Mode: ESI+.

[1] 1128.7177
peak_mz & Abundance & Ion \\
372.3373 & 42 & C24H42N3+ \\
1023.7249 & 42 &  \\
1024.7091 & 102 & C57H100O15+• \\
1030.7007 & 53 &  \\
1048.7056 & 189 & C57H98N3O14+ (CH4O4 lost) \\
1049.7039 & 50 &  \\
1065.7388 & 106 &  \\
1066.7169 & 422 & C57H100N3O15+ (CH2O3 lost) \\
1067.7174 & 124 &  \\
1083.7502 & 228 &  \\
1084.7290 & 810 & C57H102N3O16+ (CO2 lost) \\
1085.7301 & 276 &  \\
1092.6978 & 168 & C58H98N3O16+ (2 H2O lost) \\
1093.7036 & 45 &  \\
1109.7281 & 68 &  \\
1110.7064 & 389 & C58H100N3O17+ (H2O lost) \\
1111.7089 & 107 &  \\
1128.7190 & 999 & C58H102N3O18+ precursor \\
-> C58H102N3O18+; most likely C58H101N3O18 as [M+H]+. No structure assigned. (p = 0.85). tR 364 s.

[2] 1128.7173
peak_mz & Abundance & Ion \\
386.3536 & 34 &  \\
1024.7074 & 68 & C55H98N3O14+ \\
1030.6984 & 57 &  \\
1047.7278 & 39 &  \\
1048.7048 & 210 & C57H98N3O14+ (CH4O4 lost) \\
1049.7065 & 64 &  \\
1065.7389 & 78 &  \\
1066.7167 & 461 & C57H100N3O15+ (CH2O3 lost) \\
1067.7184 & 139 &  \\
1083.7491 & 225 &  \\
1084.7279 & 880 & C57H102N3O16+ (CO2 lost) \\
1085.7292 & 275 &  \\
1092.6948 & 183 & C58H98N3O16+ (2 H2O lost) \\
1093.7006 & 56 &  \\
1109.7292 & 72 &  \\
1110.7065 & 438 & C58H100N3O17+ (H2O lost) \\
1111.7098 & 127 &  \\
1128.7179 & 999 & C58H102N3O18+ precursor \\
-> C58H102N3O18+; most likely C58H101N3O18 as [M+H]+. No structure assigned. (p = 0.85). tR 370 s.

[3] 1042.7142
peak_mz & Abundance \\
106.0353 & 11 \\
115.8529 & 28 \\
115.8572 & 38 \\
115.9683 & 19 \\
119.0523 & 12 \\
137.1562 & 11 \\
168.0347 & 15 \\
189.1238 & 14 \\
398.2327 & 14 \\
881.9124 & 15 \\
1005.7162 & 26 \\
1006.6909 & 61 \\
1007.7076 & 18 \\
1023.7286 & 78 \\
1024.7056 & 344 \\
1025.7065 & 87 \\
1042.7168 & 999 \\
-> Neutral losses: H2O to 1024.7056, 2 H2O to 1006.6909. No formula scored well. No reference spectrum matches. tR 364 s.

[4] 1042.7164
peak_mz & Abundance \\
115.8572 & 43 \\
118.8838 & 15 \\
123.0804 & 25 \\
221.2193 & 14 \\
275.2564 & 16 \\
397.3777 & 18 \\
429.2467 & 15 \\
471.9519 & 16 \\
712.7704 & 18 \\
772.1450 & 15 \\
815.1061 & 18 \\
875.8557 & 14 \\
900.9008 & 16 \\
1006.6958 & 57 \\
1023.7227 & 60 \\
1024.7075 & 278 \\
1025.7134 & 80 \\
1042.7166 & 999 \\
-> Neutral losses: H2O to 1024.7075, 2 H2O to 1006.6958. Fragments with one fitting formula: 123.0804 C8H11O+. No formula scored well. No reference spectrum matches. tR 367 s.

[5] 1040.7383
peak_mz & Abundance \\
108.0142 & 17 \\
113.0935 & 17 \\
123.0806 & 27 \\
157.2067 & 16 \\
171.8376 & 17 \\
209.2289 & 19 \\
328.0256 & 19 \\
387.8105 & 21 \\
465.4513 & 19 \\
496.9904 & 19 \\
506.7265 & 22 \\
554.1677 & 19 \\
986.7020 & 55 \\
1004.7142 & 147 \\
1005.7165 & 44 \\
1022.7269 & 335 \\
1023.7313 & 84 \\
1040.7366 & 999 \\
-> Neutral losses: H2O to 1022.7269. Fragments with one fitting formula: 123.0806 C8H11O+. No formula scored well. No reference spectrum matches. tR 368 s.

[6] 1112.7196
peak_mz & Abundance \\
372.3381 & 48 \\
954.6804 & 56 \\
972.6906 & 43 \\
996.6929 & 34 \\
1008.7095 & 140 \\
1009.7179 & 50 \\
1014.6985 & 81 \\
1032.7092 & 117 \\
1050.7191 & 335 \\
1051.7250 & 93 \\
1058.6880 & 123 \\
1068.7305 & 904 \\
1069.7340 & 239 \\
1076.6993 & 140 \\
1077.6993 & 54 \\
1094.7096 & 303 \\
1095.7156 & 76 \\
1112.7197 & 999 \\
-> Neutral losses: H2O to 1094.7096, 2 H2O to 1076.6993, CO2 to 1068.7305, 3 H2O to 1058.6880. No formula scored well. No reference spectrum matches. tR 367 s.

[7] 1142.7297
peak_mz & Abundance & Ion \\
122.0826 & 42 &  \\
126.9703 & 42 &  \\
386.3528 & 45 & C25H44N3+ \\
760.5824 & 32 &  \\
1038.7194 & 102 & C56H100N3O14+ \\
1062.7201 & 104 & C58H100N3O14+ (CH4O4 lost) \\
1079.7236 & 40 &  \\
1080.7301 & 324 & C58H102N3O15+ (CH2O3 lost) \\
1081.7329 & 89 &  \\
1097.7277 & 48 &  \\
1098.7407 & 991 & C58H104N3O16+ (CO2 lost) \\
1099.7440 & 290 &  \\
1106.7101 & 72 & C59H100N3O16+ (2 H2O lost) \\
1124.7183 & 250 & C59H102N3O17+ (H2O lost) \\
1125.7245 & 79 &  \\
1142.7299 & 999 & C59H104N3O18+ precursor \\
-> Tentatively Niphimycin, CNC(=N)NCCCC=CCCCC(C)CC(C)C1OC(=O)C(C)C(O)C=CC(C)C(O)CC(O)C(C)C(O)CCC(C)C(O)CC2(O)OC(CC(OC(=O)CC(=O)O)CC(O)CC(O)C(C)C(O)C=CC=CC1C)CC(O)C2O or a related isomer (C59H103N3O18, [M+H]+). Class: Macrolides and analogues. (p = 0.52). tR 364 s.
Structure candidates for C59H103N3O18 [M+H]+, most likely first: Niphimycin, CNC(=N)NCCCC=CCCCC(C)CC(C)C1OC(=O)C(C)C(O)C=CC(C)C(O)CC(O)C(C)C(O)CCC(C)C(O)CC2(O)OC(CC(OC(=O)CC(=O)O)CC(O)CC(O)C(C)C(O)C=CC=CC1C)CC(O)C2O, p=25%; Scopafungin, CC(CCCC=CCCCN(C)C(=N)N)CC(C)C1OC(=O)C(C)C(O)C=CC(C)C(O)C(C)C(O)C(C)C(O)CCCC(O)CC2(O)OC(CC(OC(=O)CC(=O)O)CC(O)CC(O)C(C)C(O)C=CC=CC1C)CC(O)C2O, p=21%; niphimycin C, CN=C(N)NCCCC=CCCCC(C)CC(C)C1OC(=O)C(C)C(O)C=CC(C)C(O)CC(O)C(C)C(O)CCC(C)C(O)CC2(O)OC(CC(O)CC(OC(=O)CC(=O)O)CC(O)C(C)C(O)C=CC=CC1C)CC(O)C2O, p=11%; none of these, p=43%

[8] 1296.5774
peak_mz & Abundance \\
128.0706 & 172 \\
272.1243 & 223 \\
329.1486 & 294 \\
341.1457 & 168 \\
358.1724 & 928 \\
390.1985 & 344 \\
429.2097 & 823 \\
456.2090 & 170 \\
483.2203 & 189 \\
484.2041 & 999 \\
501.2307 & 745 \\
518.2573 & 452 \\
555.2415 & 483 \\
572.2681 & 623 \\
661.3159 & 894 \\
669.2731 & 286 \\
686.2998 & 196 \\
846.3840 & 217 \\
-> Fragments with one fitting formula: 128.0706 C6H10NO2+. No formula scored well. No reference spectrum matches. tR 362 s.

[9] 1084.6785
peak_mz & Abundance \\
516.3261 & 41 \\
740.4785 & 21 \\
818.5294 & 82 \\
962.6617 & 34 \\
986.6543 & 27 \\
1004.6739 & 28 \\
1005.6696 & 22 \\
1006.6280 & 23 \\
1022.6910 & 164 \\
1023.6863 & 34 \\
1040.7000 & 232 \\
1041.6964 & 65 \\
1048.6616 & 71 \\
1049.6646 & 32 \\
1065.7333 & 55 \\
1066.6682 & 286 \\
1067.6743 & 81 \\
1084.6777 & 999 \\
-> Neutral losses: H2O to 1066.6682. No formula scored well. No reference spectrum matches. tR 361 s.

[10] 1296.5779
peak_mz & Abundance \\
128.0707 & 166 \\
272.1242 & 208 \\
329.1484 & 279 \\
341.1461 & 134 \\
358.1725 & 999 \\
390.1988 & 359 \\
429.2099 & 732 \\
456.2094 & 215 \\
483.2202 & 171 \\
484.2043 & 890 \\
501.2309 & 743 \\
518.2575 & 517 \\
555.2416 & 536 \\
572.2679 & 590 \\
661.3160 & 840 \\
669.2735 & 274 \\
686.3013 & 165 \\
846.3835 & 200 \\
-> Fragments with one fitting formula: 128.0707 C6H10NO2+. No formula scored well. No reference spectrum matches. tR 367 s.

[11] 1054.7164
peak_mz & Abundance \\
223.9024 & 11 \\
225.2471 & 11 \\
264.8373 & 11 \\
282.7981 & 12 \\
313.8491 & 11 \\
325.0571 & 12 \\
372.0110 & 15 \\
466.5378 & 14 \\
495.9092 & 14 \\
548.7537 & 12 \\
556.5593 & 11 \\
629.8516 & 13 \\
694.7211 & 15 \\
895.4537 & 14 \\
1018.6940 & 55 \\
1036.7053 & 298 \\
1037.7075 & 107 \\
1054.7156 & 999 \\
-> Neutral losses: H2O to 1036.7053, 2 H2O to 1018.6940. No formula scored well. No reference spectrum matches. tR 373 s.

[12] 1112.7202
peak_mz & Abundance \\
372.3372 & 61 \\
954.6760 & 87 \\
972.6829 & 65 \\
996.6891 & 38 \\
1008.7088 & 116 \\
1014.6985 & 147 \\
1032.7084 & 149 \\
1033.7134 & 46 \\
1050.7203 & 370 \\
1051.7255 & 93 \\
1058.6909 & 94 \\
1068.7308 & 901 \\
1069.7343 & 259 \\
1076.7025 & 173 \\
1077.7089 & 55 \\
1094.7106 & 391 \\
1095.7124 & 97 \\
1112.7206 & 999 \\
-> Neutral losses: H2O to 1094.7106, CO2 to 1068.7308, 3 H2O to 1058.6909. No formula scored well. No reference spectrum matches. tR 372 s.

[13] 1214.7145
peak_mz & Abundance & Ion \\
372.3380 & 293 & C24H42N3+ \\
746.5691 & 106 & C43H76N3O7+ \\
1030.6967 & 147 & C57H96N3O13+ \\
1048.7069 & 195 & C57H98N3O14+ \\
1066.7109 & 184 &  \\
1090.7147 & 202 & C59H100N3O15+ \\
1092.6971 & 113 & C58H98N3O16+ \\
1108.7263 & 462 & C59H102N3O16+ \\
1110.7075 & 115 & C58H100N3O17+ \\
1126.7355 & 545 & C59H104N3O17+ (C2O4 lost) \\
1127.7369 & 100 &  \\
1134.7030 & 130 &  \\
1152.7158 & 569 & C60H102N3O18+ (CH2O3 lost) \\
1153.7147 & 131 &  \\
1170.7263 & 881 & C60H104N3O19+ (CO2 lost) \\
1171.7297 & 219 &  \\
1196.7048 & 250 & C61H102N3O20+ (H2O lost) \\
1214.7157 & 999 & C61H104N3O21+ precursor \\
-> Tentatively Malonylniphimycin, CNC(=N)NCCCC=CCCCC(C)CC(C)C1OC(=O)C(C)C(O)C=CC(C)C(O)CC(O)C(C)C(O)CCC(C)C(O)CC2(O)OC(CC(OC(=O)CC(=O)O)CC(O)CC(O)CC(O)C=CC=CC1C)CC(OC(=O)CC(=O)O)C2O or a related isomer (C61H103N3O21, [M+H]+). Class: Carboxylic acids and derivatives. (p = 0.52). tR 361 s.
Structure candidates for C61H103N3O21 [M+H]+, most likely first: Malonylniphimycin, CNC(=N)NCCCC=CCCCC(C)CC(C)C1OC(=O)C(C)C(O)C=CC(C)C(O)CC(O)C(C)C(O)CCC(C)C(O)CC2(O)OC(CC(OC(=O)CC(=O)O)CC(O)CC(O)CC(O)C=CC=CC1C)CC(OC(=O)CC(=O)O)C2O, p=18%; none of these, p=82%

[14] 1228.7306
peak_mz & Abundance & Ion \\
386.3532 & 274 & C25H44N3+ \\
760.5859 & 105 &  \\
1044.7091 & 113 & C58H98N3O13+ \\
1062.7198 & 198 & C58H100N3O14+ \\
1080.7286 & 194 &  \\
1088.7014 & 99 & C59H98N3O15+ \\
1104.7295 & 126 & C60H102N3O15+ \\
1122.7410 & 430 & C60H104N3O16+ \\
1124.7198 & 103 & C59H102N3O17+ \\
1140.7517 & 719 & C60H106N3O17+ (C2O4 lost) \\
1141.7573 & 153 &  \\
1148.7178 & 130 &  \\
1166.7305 & 485 & C61H104N3O18+ (CH2O3 lost) \\
1167.7355 & 100 &  \\
1184.7416 & 941 & C61H106N3O19+ (CO2 lost) \\
1185.7446 & 268 &  \\
1210.7229 & 283 & C62H104N3O20+ (H2O lost) \\
1228.7314 & 999 & C62H106N3O21+ precursor \\
-> Tentatively Niphimycin E, CNC(=N)NCCCC=CCCCC(C)CC(C)C1OC(=O)C(C)C(O)C=CC(C)C(O)CC(O)C(C)C(O)CCC(C)C(OC(=O)CC(=O)O)CC2(O)OC(CC(OC(=O)CC(=O)O)CC(O)CC(O)C(C)C(O)C=CC=CC1C)CC(O)C2O or a related isomer (C62H105N3O21, [M+H]+). Class: Carboxylic acids and derivatives. (p = 0.51). tR 366 s.
Structure candidates for C62H105N3O21 [M+H]+, most likely first: 19-O-malonylniphimycin, CNC(=N)NCCCC=CCCCC(C)CC(C)C1OC(=O)C(C)C(O)C=CC(C)C(O)CC(O)C(C)C(O)CCC(C)C(O)CC2(O)OC(CC(OC(=O)CC(=O)O)CC(O)CC(O)C(C)C(O)C=CC=CC1C)CC(OC(=O)CC(=O)O)C2O, p=16%; Niphimycin D, CN=C(N)NCCCC=CCCCC(C)CC(C)C1OC(=O)C(C)C(O)C=CC(C)C(O)CC(O)C(C)C(O)CCC(C)C(O)CC2(O)OC(CC(O)CC(OC(=O)CC(=O)O)CC(O)C(C)C(O)C=CC=CC1C)CC(OC(=O)CC(=O)O)C2O, p=9%; Niphimycin E, CNC(=N)NCCCC=CCCCC(C)CC(C)C1OC(=O)C(C)C(O)C=CC(C)C(O)CC(O)C(C)C(O)CCC(C)C(OC(=O)CC(=O)O)CC2(O)OC(CC(OC(=O)CC(=O)O)CC(O)CC(O)C(C)C(O)C=CC=CC1C)CC(O)C2O, p=4%; CNC(=N)NCCCC=CCCCC(C)CC(C)C1OC(=O)C(C)C(O)C=CC(C)C(O)CC(O)C(C)C(O)CCC(C)C(O)CC2(O)OC(CC(OC(=O)CC(=O)O)CC(O)CC(O)C(C)C(O)C=CC=CC1C)CC(O)C2OC(=O)CC(=O)O, p=3%; none of these, p=68%

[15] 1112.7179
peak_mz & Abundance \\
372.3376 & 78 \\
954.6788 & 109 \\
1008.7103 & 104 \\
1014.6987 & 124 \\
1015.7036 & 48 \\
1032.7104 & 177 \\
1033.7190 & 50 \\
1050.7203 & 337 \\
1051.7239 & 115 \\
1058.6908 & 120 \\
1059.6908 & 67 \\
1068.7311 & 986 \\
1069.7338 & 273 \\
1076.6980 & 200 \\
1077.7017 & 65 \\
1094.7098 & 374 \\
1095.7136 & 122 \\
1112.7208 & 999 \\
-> Neutral losses: H2O to 1094.7098, 2 H2O to 1076.6980. No formula scored well. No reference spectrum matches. tR 372 s.

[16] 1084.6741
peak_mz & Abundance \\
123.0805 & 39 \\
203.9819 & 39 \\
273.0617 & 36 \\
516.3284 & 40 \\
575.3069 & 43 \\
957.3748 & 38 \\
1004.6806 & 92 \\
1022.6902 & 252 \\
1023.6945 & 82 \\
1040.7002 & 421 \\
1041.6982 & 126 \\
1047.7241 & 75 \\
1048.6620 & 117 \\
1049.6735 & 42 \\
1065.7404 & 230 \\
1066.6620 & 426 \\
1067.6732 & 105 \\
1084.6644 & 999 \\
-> Neutral losses: H2O to 1066.6620. Fragments with one fitting formula: 123.0805 C8H11O+. No formula scored well. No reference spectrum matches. tR 362 s.

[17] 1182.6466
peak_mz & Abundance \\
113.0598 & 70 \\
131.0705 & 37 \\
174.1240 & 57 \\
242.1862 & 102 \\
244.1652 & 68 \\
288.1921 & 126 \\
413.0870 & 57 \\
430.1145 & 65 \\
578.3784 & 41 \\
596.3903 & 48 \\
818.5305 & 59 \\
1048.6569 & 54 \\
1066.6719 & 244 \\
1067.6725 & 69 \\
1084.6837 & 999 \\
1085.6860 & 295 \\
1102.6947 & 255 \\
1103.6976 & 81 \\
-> Fragments with one fitting formula: 174.1240 C7H16N3O2+, 113.0598 C6H9O2+. No formula scored well. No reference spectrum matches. tR 358 s.

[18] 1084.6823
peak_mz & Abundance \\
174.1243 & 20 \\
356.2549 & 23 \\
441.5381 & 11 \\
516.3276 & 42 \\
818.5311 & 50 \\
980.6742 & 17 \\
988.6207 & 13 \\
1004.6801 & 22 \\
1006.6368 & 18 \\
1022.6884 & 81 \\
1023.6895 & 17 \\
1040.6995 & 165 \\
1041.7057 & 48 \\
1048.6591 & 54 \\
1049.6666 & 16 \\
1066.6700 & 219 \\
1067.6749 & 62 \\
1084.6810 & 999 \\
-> Neutral losses: H2O to 1066.6700, 2 H2O to 1048.6591. Fragments with one fitting formula: 174.1243 C7H16N3O2+. No formula scored well. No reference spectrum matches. tR 360 s.

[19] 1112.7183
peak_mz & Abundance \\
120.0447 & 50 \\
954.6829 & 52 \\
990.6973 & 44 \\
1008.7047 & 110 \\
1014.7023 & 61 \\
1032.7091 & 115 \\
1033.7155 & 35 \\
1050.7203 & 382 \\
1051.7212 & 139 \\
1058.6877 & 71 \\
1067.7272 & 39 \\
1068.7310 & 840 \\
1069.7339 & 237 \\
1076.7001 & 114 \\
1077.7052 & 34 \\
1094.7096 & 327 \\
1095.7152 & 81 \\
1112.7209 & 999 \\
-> Neutral losses: H2O to 1094.7096, CO2 to 1068.7310. No formula scored well. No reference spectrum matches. tR 361 s.

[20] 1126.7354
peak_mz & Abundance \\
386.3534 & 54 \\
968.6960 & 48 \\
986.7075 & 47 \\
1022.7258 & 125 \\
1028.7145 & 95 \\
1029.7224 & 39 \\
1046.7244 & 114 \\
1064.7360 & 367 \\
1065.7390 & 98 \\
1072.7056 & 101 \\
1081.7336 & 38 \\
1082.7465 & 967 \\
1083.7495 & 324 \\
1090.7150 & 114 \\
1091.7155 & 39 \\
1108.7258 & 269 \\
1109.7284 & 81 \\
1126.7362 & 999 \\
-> Neutral losses: H2O to 1108.7258, 2 H2O to 1090.7150, CO2 to 1082.7465, 3 H2O to 1072.7056. No formula scored well. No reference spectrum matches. tR 372 s.

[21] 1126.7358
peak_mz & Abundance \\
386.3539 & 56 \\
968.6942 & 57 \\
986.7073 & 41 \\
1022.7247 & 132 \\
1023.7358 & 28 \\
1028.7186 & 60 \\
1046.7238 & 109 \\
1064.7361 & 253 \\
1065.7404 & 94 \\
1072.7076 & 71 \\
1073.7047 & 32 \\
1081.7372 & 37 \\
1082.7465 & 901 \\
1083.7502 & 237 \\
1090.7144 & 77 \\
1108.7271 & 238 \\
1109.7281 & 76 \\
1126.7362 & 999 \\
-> Neutral losses: H2O to 1108.7271, CO2 to 1082.7465. No formula scored well. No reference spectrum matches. tR 364 s.

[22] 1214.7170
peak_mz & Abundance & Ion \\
372.3378 & 368 & C24H42N3+ \\
746.5706 & 139 &  \\
1030.6949 & 121 & C57H96N3O13+ \\
1048.7085 & 189 &  \\
1066.7178 & 160 & C57H100N3O15+ \\
1074.6875 & 116 &  \\
1090.7162 & 184 & C59H100N3O15+ \\
1108.7262 & 504 & C59H102N3O16+ \\
1109.7252 & 148 & C60H103NO17+• \\
1110.7115 & 119 &  \\
1126.7374 & 539 & C59H104N3O17+ (C2O4 lost) \\
1134.7042 & 166 & C60H100N3O17+ (CH4O4 lost) \\
1152.7162 & 568 & C60H102N3O18+ (CH2O3 lost) \\
1153.7184 & 132 &  \\
1170.7255 & 979 & C60H104N3O19+ (CO2 lost) \\
1171.7280 & 258 &  \\
1196.7067 & 290 & C61H102N3O20+ (H2O lost) \\
1214.7164 & 999 & C61H104N3O21+ precursor \\
-> Tentatively Malonylniphimycin, CNC(=N)NCCCC=CCCCC(C)CC(C)C1OC(=O)C(C)C(O)C=CC(C)C(O)CC(O)C(C)C(O)CCC(C)C(O)CC2(O)OC(CC(OC(=O)CC(=O)O)CC(O)CC(O)CC(O)C=CC=CC1C)CC(OC(=O)CC(=O)O)C2O or a related isomer (C61H103N3O21, [M+H]+). Class: Carboxylic acids and derivatives. (p = 0.52). tR 360 s.
Structure candidates for C61H103N3O21 [M+H]+, most likely first: Malonylniphimycin, CNC(=N)NCCCC=CCCCC(C)CC(C)C1OC(=O)C(C)C(O)C=CC(C)C(O)CC(O)C(C)C(O)CCC(C)C(O)CC2(O)OC(CC(OC(=O)CC(=O)O)CC(O)CC(O)CC(O)C=CC=CC1C)CC(OC(=O)CC(=O)O)C2O, p=18%; none of these, p=82%

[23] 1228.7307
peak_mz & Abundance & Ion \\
386.3533 & 270 & C25H44N3+ \\
1044.7096 & 181 & C58H98N3O13+ \\
1062.7198 & 266 & C58H100N3O14+ \\
1080.7300 & 176 & C58H102N3O15+ \\
1104.7310 & 222 & C60H102N3O15+ \\
1106.7098 & 189 & C59H100N3O16+ \\
1122.7417 & 564 & C60H104N3O16+ \\
1123.7457 & 130 &  \\
1124.7209 & 121 & C59H102N3O17+ \\
1140.7522 & 707 & C60H106N3O17+ (C2O4 lost) \\
1141.7546 & 146 &  \\
1148.7207 & 143 & C61H102N3O17+ (CH4O4 lost) \\
1166.7314 & 495 & C61H104N3O18+ (CH2O3 lost) \\
1167.7350 & 120 &  \\
1184.7419 & 999 & C61H106N3O19+ (CO2 lost) \\
1185.7452 & 232 &  \\
1210.7213 & 355 & C62H104N3O20+ (H2O lost) \\
1228.7317 & 985 & C62H106N3O21+ precursor \\
-> Tentatively Niphimycin E, CNC(=N)NCCCC=CCCCC(C)CC(C)C1OC(=O)C(C)C(O)C=CC(C)C(O)CC(O)C(C)C(O)CCC(C)C(OC(=O)CC(=O)O)CC2(O)OC(CC(OC(=O)CC(=O)O)CC(O)CC(O)C(C)C(O)C=CC=CC1C)CC(O)C2O or a related isomer (C62H105N3O21, [M+H]+). Class: Carboxylic acids and derivatives. (p = 0.51). tR 361 s.
Structure candidates for C62H105N3O21 [M+H]+, most likely first: 19-O-malonylniphimycin, CNC(=N)NCCCC=CCCCC(C)CC(C)C1OC(=O)C(C)C(O)C=CC(C)C(O)CC(O)C(C)C(O)CCC(C)C(O)CC2(O)OC(CC(OC(=O)CC(=O)O)CC(O)CC(O)C(C)C(O)C=CC=CC1C)CC(OC(=O)CC(=O)O)C2O, p=16%; Niphimycin D, CN=C(N)NCCCC=CCCCC(C)CC(C)C1OC(=O)C(C)C(O)C=CC(C)C(O)CC(O)C(C)C(O)CCC(C)C(O)CC2(O)OC(CC(O)CC(OC(=O)CC(=O)O)CC(O)C(C)C(O)C=CC=CC1C)CC(OC(=O)CC(=O)O)C2O, p=9%; Niphimycin E, CNC(=N)NCCCC=CCCCC(C)CC(C)C1OC(=O)C(C)C(O)C=CC(C)C(O)CC(O)C(C)C(O)CCC(C)C(OC(=O)CC(=O)O)CC2(O)OC(CC(OC(=O)CC(=O)O)CC(O)CC(O)C(C)C(O)C=CC=CC1C)CC(O)C2O, p=4%; CNC(=N)NCCCC=CCCCC(C)CC(C)C1OC(=O)C(C)C(O)C=CC(C)C(O)CC(O)C(C)C(O)CCC(C)C(O)CC2(O)OC(CC(OC(=O)CC(=O)O)CC(O)CC(O)C(C)C(O)C=CC=CC1C)CC(O)C2OC(=O)CC(=O)O, p=3%; none of these, p=68%

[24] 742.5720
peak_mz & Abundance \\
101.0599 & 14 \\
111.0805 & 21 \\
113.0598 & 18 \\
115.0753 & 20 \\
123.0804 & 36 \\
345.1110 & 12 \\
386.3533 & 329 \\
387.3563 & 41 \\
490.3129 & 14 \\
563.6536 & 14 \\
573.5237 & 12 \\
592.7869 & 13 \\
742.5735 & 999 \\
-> Fragments with one fitting formula: 123.0804 C8H11O+, 115.0753 C6H11O2+, 113.0598 C6H9O2+, 111.0805 C7H11O+. No formula scored well. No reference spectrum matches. tR 363 s.

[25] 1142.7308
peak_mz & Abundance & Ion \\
122.0826 & 45 &  \\
126.9705 & 40 &  \\
386.3525 & 54 & C25H44N3+ \\
1020.7064 & 31 &  \\
1038.7191 & 117 & C56H100N3O14+ \\
1062.7224 & 88 & C58H100N3O14+ (CH4O4 lost) \\
1080.7314 & 397 & C58H102N3O15+ (CH2O3 lost) \\
1081.7338 & 98 &  \\
1097.7311 & 46 &  \\
1098.7412 & 999 & C58H104N3O16+ (CO2 lost) \\
1099.7441 & 279 &  \\
1106.7089 & 79 & C59H100N3O16+ (2 H2O lost) \\
1124.7206 & 287 & C59H102N3O17+ (H2O lost) \\
1125.7227 & 68 &  \\
1142.7311 & 962 & C59H104N3O18+ precursor \\
-> Tentatively Niphimycin, CNC(=N)NCCCC=CCCCC(C)CC(C)C1OC(=O)C(C)C(O)C=CC(C)C(O)CC(O)C(C)C(O)CCC(C)C(O)CC2(O)OC(CC(OC(=O)CC(=O)O)CC(O)CC(O)C(C)C(O)C=CC=CC1C)CC(O)C2O or a related isomer (C59H103N3O18, [M+H]+). Class: Macrolides and analogues. (p = 0.52). tR 369 s.
Structure candidates for C59H103N3O18 [M+H]+, most likely first: Niphimycin, CNC(=N)NCCCC=CCCCC(C)CC(C)C1OC(=O)C(C)C(O)C=CC(C)C(O)CC(O)C(C)C(O)CCC(C)C(O)CC2(O)OC(CC(OC(=O)CC(=O)O)CC(O)CC(O)C(C)C(O)C=CC=CC1C)CC(O)C2O, p=25%; Scopafungin, CC(CCCC=CCCCN(C)C(=N)N)CC(C)C1OC(=O)C(C)C(O)C=CC(C)C(O)C(C)C(O)C(C)C(O)CCCC(O)CC2(O)OC(CC(OC(=O)CC(=O)O)CC(O)CC(O)C(C)C(O)C=CC=CC1C)CC(O)C2O, p=21%; niphimycin C, CN=C(N)NCCCC=CCCCC(C)CC(C)C1OC(=O)C(C)C(O)C=CC(C)C(O)CC(O)C(C)C(O)CCC(C)C(O)CC2(O)OC(CC(O)CC(OC(=O)CC(=O)O)CC(O)C(C)C(O)C=CC=CC1C)CC(O)C2O, p=11%; none of these, p=43%

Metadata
Acquired on: Q Exactive
Sample: method: C18 reversed phase, positive mode DDA, Q Exactive; run type: pooled QC
Dataset: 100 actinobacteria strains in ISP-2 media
